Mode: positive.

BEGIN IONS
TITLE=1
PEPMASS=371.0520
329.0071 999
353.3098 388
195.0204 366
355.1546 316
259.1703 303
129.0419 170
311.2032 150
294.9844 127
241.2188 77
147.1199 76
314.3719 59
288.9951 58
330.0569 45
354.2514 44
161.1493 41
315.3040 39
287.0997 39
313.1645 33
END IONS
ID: Reads as metal adduct ion. A better scan would help confirm this. tR 2669 s.

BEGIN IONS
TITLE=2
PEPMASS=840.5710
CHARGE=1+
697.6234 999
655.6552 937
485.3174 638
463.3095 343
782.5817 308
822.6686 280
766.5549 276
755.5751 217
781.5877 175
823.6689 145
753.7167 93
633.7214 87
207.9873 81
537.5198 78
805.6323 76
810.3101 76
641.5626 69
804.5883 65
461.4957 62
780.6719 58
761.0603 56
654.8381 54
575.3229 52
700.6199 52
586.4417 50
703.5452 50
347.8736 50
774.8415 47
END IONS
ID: Best ion formula, uncertain: C46H83NO10P+. tR 2670 s.

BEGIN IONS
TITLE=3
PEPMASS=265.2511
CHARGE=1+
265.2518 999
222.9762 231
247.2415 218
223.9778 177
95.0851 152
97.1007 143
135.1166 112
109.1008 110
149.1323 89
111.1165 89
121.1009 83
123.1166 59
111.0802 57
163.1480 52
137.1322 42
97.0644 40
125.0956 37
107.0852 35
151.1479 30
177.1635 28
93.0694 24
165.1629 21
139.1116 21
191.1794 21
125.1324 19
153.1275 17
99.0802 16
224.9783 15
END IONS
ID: Composition C18H33O+; not identified further. Class: Fatty Acyls. tR 2670 s.
Peaks:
- m/z 93.0694 C7H9+
- m/z 95.0851 C7H11+
- m/z 97.0644 C6H9O+
- m/z 97.1007 C7H13+
- m/z 99.0802 C6H11O+
- m/z 107.0852 C8H11+
- m/z 109.1008 C8H13+
- m/z 111.0802 C7H11O+
- m/z 111.1165 C8H15+
- m/z 121.1009 C9H13+
- m/z 123.1166 C9H15+
- m/z 125.0956 C8H13O+
- m/z 125.1324 C9H17+
- m/z 135.1166 C10H15+
- m/z 137.1322 C10H17+
- m/z 139.1116 C9H15O+
- m/z 149.1323 C11H17+
- m/z 151.1479 C11H19+
- m/z 153.1275 C10H17O+
- m/z 163.1480 C12H19+
- m/z 165.1629 C12H21+
- m/z 177.1635 C13H21+ (C5H12O lost)
- m/z 191.1794 C14H23+ (C4H10O lost)
- m/z 247.2415 C18H31+ (H2O lost)
- m/z 265.2518 C18H33O+ precursor

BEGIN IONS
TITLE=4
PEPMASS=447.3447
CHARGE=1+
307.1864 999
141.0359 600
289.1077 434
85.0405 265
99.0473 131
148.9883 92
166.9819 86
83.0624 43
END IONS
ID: Ion C28H47O4+, likely [M+H]+ of C28H46O4; structure open. Some main peaks are unassigned, so the spectrum may be mixed. tR 2673 s.

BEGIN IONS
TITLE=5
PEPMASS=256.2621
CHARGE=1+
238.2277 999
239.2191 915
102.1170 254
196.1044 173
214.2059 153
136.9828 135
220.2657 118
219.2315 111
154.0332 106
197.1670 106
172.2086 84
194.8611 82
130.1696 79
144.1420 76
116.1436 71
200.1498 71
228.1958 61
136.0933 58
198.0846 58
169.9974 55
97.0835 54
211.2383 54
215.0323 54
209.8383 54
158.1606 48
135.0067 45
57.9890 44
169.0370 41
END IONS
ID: Best ion formula, uncertain: C16H34NO+. Some main peaks are unassigned, so the spectrum may be mixed. tR 2690 s.

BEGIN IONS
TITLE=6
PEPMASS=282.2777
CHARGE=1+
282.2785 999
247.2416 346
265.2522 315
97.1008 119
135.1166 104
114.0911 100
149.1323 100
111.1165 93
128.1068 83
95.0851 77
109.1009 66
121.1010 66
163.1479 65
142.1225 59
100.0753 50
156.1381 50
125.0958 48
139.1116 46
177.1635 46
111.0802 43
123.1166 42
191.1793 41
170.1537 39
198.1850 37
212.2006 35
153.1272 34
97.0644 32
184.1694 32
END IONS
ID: A weak lead: FA 18:1 amide, C18H35NO, [M+H]+. tR 2697 s.
Peaks:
- m/z 95.0851 C7H11+
- m/z 97.0644 C6H9O+
- m/z 97.1008 C7H13+
- m/z 100.0753 C5H10NO+
- m/z 109.1009 C8H13+
- m/z 111.0802 C7H11O+
- m/z 111.1165 C8H15+
- m/z 114.0911 C6H12NO+
- m/z 121.1010 C9H13+
- m/z 123.1166 C9H15+
- m/z 125.0958 C8H13O+
- m/z 128.1068 C7H14NO+
- m/z 135.1166 C10H15+
- m/z 139.1116 C9H15O+
- m/z 142.1225 C8H16NO+
- m/z 149.1323 C11H17+
- m/z 153.1272 C10H17O+
- m/z 156.1381 C9H18NO+
- m/z 170.1537 C10H20NO+
- m/z 184.1694 C11H22NO+ (C7H14 lost)
- m/z 198.1850 C12H24NO+ (C6H12 lost)
- m/z 212.2006 C13H26NO+ (C5H10 lost)
- m/z 247.2416 C18H31+ (H2O + NH3 lost)
- m/z 265.2522 C18H33O+ (NH3 lost)
- m/z 282.2785 C18H36NO+ precursor

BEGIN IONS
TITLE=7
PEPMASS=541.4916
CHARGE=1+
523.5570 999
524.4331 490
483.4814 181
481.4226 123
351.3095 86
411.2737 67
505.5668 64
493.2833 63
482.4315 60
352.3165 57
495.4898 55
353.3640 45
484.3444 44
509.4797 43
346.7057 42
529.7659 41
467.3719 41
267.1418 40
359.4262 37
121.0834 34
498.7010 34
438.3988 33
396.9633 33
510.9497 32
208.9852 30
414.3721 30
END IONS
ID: Best ion formula, uncertain: C32H65N2O4+. A better scan would help confirm this. tR 2701 s.

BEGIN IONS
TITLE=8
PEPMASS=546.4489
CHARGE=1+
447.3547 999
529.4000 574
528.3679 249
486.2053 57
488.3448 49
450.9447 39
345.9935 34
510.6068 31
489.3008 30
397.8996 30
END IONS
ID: Best ion formula, uncertain: C34H60NO4+. A better scan would help confirm this. Some main peaks are unassigned, so the spectrum may be mixed. tR 2702 s.

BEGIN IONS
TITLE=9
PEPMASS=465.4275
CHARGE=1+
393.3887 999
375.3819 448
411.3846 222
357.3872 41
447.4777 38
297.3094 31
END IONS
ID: Best ion formula, uncertain: C30H57O3+. Another ion of the same compound would help confirm this. Some main peaks are unassigned, so the spectrum may be mixed. tR 2707 s.

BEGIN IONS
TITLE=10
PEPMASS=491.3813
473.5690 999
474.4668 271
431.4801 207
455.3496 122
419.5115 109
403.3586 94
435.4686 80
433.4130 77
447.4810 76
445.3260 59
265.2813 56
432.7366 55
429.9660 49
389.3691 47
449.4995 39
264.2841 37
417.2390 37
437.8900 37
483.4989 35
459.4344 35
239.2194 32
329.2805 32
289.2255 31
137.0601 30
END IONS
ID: Best ion formula, uncertain: C29H51N2O4+. A better scan would help confirm this. Some main peaks are unassigned, so the spectrum may be mixed. tR 2711 s.

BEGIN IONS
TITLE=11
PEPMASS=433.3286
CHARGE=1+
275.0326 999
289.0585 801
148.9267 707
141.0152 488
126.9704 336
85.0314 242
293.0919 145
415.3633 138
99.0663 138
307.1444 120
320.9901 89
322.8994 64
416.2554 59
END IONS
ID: Best ion formula, uncertain: C27H45O4+. A better scan would help confirm this. Some main peaks are unassigned, so the spectrum may be mixed. tR 2715 s.

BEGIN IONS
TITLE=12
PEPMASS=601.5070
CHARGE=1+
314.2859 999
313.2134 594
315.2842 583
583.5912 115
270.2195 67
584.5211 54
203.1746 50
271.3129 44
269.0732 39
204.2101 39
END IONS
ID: Best ion formula, uncertain: C39H67O4+. The selected precursor is its M+2 isotope peak. tR 2716 s.

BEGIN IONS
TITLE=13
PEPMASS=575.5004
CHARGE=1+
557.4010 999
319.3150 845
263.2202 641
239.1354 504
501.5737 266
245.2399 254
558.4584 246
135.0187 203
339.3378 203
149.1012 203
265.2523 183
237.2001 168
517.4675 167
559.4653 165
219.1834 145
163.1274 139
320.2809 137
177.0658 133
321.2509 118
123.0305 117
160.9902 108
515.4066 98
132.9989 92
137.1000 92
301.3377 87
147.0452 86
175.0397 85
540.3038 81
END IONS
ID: Composition C37H67O4+; not identified further. A better scan would help confirm this. tR 2719 s.

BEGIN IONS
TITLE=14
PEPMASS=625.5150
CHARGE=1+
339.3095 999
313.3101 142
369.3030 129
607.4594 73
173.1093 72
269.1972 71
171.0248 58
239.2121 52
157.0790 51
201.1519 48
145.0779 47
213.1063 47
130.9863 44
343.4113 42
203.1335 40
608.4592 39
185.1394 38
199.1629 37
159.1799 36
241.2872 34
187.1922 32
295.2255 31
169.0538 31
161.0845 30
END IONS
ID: Composition C41H69O4+; not identified further. A better scan would help confirm this. Some main peaks are unassigned, so the spectrum may be mixed. tR 2724 s.

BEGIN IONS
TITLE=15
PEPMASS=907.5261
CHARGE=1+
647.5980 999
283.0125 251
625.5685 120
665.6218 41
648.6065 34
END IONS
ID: Likely the lipid PI 38:5 (C47H81O13P, [M+Na]+). Another ion of the same compound would help confirm this. tR 2735 s.
Peaks:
- m/z 647.5980 C42H79O4+

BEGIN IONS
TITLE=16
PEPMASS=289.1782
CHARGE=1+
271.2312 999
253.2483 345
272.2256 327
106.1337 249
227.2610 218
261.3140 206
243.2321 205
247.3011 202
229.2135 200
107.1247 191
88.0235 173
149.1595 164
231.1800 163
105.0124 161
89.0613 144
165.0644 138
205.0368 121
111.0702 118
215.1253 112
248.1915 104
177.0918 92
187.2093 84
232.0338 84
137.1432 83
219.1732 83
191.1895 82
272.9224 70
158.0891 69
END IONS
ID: Best ion formula, uncertain: C18H25O3+. A better scan would help confirm this. Some main peaks are unassigned, so the spectrum may be mixed. tR 2736 s.

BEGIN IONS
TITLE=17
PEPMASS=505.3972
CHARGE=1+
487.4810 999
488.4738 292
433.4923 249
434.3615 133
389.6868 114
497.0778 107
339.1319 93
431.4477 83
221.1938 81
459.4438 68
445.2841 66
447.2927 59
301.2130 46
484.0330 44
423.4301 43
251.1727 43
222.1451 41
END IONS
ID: Best ion formula, uncertain: C30H53N2O4+. A better scan would help confirm this. tR 2740 s.

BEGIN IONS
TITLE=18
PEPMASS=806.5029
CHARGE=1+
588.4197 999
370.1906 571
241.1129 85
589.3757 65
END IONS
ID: Ion C48H69N3NaO6+, likely [M+Na]+ of C48H69N3O6; structure open. Class: Benzene and substituted derivatives. A better scan would help confirm this. tR 2750 s.
Peaks:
- m/z 370.1906 C24H24N3O+
- m/z 588.4197 C42H54NO+
Ranked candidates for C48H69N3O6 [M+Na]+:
- Irganox 3114, CC(C)(C)c1cc(Cn2c(=O)n(Cc3cc(C(C)(C)C)c(O)c(C(C)(C)C)c3)c(=O)n(Cc3cc(C(C)(C)C)c(O)c(C(C)(C)C)c3)c2=O)cc(C(C)(C)C)c1O (0.30)
- something else (0.70)

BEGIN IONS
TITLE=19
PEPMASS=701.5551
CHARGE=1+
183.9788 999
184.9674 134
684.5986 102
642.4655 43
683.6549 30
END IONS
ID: Ion C39H78N2O6P+, likely [M+H]+ of C39H77N2O6P; structure open. Class: Sphingolipids. A better scan would help confirm this. tR 2752 s.

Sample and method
Source: Homo sapiens
Acquired on: LTQ Orbitrap Velos
This injection: time: 3 hours; material: Calu-3 2B4 cells; treatment: mock infection; method: lipidomics, positive mode
Data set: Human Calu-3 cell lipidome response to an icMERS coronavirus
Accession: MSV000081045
